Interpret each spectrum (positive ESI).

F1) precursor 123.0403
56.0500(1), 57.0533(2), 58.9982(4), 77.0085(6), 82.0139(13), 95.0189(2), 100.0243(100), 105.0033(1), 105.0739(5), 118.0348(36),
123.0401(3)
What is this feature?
Likely magnesium adduct ion: MgC4H7N2O+. Confidence 0.89. Eluted at 0.2 min.

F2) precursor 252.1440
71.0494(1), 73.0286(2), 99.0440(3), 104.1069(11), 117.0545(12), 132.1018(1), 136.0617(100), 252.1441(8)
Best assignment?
Best ion formula, uncertain: C10H22NO6+. This scan alone may not settle the call. Eluted at 0.4 min.

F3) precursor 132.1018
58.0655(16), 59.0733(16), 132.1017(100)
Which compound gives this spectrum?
The ion is C6H14NO2+. Confidence 1.00. Eluted at 0.3 min.

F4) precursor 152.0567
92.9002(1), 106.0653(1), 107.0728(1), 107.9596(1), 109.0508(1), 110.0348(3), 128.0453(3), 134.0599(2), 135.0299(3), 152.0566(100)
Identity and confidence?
Losses from the precursor: NH3 to 135.0299, HNCO to 109.0508. Main product ions: 135.0299 C5H3N4O+, 110.0348 C4H4N3O+. The ion is C5H6N5O+. Eluted at 0.4 min.

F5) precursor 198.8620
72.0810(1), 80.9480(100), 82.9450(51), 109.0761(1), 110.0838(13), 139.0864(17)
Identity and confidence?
Likely inorganic or metal-containing ion. Confidence 0.80. Eluted at 0.4 min.

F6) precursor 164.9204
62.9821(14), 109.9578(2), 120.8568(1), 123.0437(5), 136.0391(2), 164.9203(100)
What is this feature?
Likely inorganic or metal-containing ion. Confidence 0.65. Eluted at 0.4 min.

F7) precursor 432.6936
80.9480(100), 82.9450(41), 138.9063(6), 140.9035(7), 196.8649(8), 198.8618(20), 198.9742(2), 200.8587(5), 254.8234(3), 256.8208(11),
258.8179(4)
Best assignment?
Likely inorganic or metal-containing ion. Confidence 0.80. Eluted at 0.4 min.

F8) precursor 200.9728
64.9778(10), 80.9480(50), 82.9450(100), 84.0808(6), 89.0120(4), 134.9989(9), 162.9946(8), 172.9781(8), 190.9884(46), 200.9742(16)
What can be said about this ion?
Likely calcium adduct ion: CaC8H3NO3+. This scan alone may not settle the call. Confidence 0.91. Eluted at 0.2 min.

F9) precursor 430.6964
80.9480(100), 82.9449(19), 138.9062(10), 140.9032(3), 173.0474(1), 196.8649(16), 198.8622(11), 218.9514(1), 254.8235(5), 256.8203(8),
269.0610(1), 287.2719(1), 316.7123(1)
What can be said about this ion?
Likely inorganic or metal-containing ion. Confidence 0.80. Eluted at 0.4 min.

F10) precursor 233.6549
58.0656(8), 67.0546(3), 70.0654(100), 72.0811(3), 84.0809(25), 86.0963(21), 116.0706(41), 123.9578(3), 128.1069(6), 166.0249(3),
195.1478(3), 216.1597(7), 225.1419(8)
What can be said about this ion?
No confident formula. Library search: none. Eluted at 0.4 min.

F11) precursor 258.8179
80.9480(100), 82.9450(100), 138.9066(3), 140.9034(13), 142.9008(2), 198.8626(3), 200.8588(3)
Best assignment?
Likely inorganic or metal-containing ion. Confidence 0.80. Eluted at 0.4 min.

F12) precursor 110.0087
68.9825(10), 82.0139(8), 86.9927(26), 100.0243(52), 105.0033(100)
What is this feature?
Likely magnesium adduct ion: MgC3H4NO2+. Confidence 0.96. Eluted at 0.3 min.

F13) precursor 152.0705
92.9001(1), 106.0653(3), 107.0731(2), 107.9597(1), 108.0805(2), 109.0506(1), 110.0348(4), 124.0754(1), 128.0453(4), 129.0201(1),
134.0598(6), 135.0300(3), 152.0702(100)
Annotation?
Losses from the precursor: H2O to 134.0598, CO to 124.0754, CO2 to 108.0805, CH2O2 to 106.0653. Peaks explained: 134.0598 C8H8NO+, 106.0653 C7H8N+. Likely formula C8H9NO2 ([M+H]+, ion C8H10NO2+). Eluted at 0.4 min.

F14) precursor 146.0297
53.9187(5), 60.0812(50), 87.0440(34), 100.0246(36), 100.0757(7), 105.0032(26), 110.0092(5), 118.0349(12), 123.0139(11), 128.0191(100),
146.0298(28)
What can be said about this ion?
Likely magnesium adduct ion: MgC3H8NO4+. Confidence 0.51. Eluted at 0.3 min.

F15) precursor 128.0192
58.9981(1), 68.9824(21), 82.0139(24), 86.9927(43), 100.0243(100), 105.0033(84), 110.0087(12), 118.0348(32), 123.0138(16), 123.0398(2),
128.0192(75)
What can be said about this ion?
Likely magnesium adduct ion: MgC3H6NO3+. Confidence 0.73. Eluted at 0.2 min.

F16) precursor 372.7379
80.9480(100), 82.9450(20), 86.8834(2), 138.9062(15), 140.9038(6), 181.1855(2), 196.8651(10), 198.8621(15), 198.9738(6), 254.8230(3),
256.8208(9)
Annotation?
Likely inorganic or metal-containing ion. Confidence 0.80. Eluted at 0.4 min.

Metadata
Source given for the study: environmental samples
Mass spectrometer: Q Exactive
Sample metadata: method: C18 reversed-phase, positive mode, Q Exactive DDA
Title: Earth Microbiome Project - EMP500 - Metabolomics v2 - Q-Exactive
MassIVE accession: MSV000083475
